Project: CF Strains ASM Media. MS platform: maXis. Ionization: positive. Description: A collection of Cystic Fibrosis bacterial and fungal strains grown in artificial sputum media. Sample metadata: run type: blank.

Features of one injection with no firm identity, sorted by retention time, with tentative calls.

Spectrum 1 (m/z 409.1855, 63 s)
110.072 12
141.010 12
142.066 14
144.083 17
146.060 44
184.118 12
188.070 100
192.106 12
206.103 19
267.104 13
Ion C22H25N4O4+, likely [M+H]+ of C22H24N4O4; structure open. This scan alone may not settle the call. Confidence 0.80.
Fragment ions: 188.070 C11H10NO2+; 146.060 C9H8NO+; 142.066 C10H8N+; 110.072 C5H8N3+

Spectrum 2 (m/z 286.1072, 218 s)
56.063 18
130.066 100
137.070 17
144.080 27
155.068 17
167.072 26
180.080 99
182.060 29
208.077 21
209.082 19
Ion C16H16NO4+, likely [M+H]+ of C16H15NO4; structure open. Confidence 0.78.
Fragment ions: 209.082 C11H13O4+ (C5H3N lost); 208.077 C14H10NO+ (C2H6O3 lost); 182.060 C12H8NO+; 180.080 C13H10N+; 167.072 C9H11O3+; 144.080 C10H10N+; 130.066 C9H8N+

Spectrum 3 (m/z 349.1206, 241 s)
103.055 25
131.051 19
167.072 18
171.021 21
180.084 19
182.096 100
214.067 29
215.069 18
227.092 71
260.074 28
By mass alone: 103.055 C8H7+.

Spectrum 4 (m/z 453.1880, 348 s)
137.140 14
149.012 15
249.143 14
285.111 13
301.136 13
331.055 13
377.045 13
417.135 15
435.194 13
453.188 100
Ion formula probably C24H30NaO7+. This scan alone may not settle the call. Some main peaks are unassigned, so the spectrum may be mixed.

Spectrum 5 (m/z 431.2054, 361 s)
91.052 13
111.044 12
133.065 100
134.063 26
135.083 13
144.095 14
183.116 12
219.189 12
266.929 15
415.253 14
Ion formula probably C24H31O7+. This scan alone may not settle the call. Some main peaks are unassigned, so the spectrum may be mixed.

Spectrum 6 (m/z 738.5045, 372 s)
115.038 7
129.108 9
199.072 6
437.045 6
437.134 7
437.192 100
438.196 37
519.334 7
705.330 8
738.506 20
Ion formula probably C41H73NO8P+. This scan alone may not settle the call.

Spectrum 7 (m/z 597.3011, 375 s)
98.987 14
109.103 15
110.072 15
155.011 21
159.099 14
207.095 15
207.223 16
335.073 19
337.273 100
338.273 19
Tentatively the lipid LPI 18:2 (C27H49O12P, [M+H]+). Confidence 0.57.
Fragment ions: 337.273 C21H37O3+; 335.073 C9H20O11P+; 155.011 C3H8O5P+

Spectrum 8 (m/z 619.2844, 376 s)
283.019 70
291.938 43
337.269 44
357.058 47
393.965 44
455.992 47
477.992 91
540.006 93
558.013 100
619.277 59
No confident match or formula.

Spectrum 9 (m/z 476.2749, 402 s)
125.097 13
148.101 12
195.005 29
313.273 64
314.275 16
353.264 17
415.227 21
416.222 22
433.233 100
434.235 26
Probably LPE 16:0, C21H44NO7P, as [M+Na]+. Confidence 0.81.
Fragment ions: 433.233 C19H39NaO7P+ (C2H5N lost); 353.264 C19H38NaO4+; 313.273 C19H37O3+; 125.097 C8H13O+

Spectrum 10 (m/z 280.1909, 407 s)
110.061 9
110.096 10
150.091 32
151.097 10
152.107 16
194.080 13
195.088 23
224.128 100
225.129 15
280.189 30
Ion C16H26NO3+, likely [M+H]+ of C16H25NO3; structure open. Confidence 0.86.
Fragment ions: 280.189 C16H26NO3+ precursor; 224.128 C12H18NO3+ (C4H8 lost); 194.080 C10H12NO3+ (C6H14 lost); 152.107 C9H14NO+; 150.091 C9H12NO+; 110.096 C7H12N+; 110.061 C6H8NO+

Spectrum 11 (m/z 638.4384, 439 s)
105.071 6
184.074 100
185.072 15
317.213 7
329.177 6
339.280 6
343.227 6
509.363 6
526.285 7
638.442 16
Tentatively the lipid PS O-26:0 (C32H64NO9P, [M+H]+). Confidence 0.57.
Fragment ions: 638.442 C32H65NO9P+ precursor; 317.213 C20H29O3+; 184.074 C5H15NO4P+; 105.071 C8H9+

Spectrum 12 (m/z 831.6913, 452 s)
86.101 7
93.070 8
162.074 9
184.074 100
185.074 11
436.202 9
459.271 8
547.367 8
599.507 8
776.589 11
Ion formula probably C47H96N2O7P+. This scan alone may not settle the call. Confidence 0.72.
Fragment ions: 184.074 C5H15NO4P+; 93.070 C7H9+

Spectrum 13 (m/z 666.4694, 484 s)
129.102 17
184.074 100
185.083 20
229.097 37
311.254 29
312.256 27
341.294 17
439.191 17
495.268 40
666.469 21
Ion formula probably C34H69NO9P+. Confidence 0.57.
Fragment ions: 666.469 C34H69NO9P+ precursor; 495.268 C23H44O9P+; 312.256 C18H34NO3+; 229.097 C11H18O3P+; 184.074 C5H15NO4P+

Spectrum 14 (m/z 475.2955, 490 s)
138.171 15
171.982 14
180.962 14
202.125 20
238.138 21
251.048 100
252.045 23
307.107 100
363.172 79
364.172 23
Ion formula probably C28H44O4P+. This scan alone may not settle the call. Confidence 0.80.
Fragment ions: 363.172 C20H28O4P+; 307.107 C16H20O4P+
Candidates for C28H43O4P [M+H]+, with the chance of each: 0.15 CC(C)(C)CC(C)(C)c1ccc(OP(=O)(O)Oc2ccc(C(C)(C)CC(C)(C)C)cc2)cc1; 0.12 bis(4-tert-butylphenyl) 2-ethylhexyl phosphate, CCCCC(CC)COP(=O)(Oc1ccc(C(C)(C)C)cc1)Oc1ccc(C(C)(C)C)cc1; 0.73 not listed

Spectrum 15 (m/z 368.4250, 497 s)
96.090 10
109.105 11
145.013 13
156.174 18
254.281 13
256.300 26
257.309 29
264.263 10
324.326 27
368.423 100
Ion C25H54N+, likely [M]+ of C25H54N; structure open.
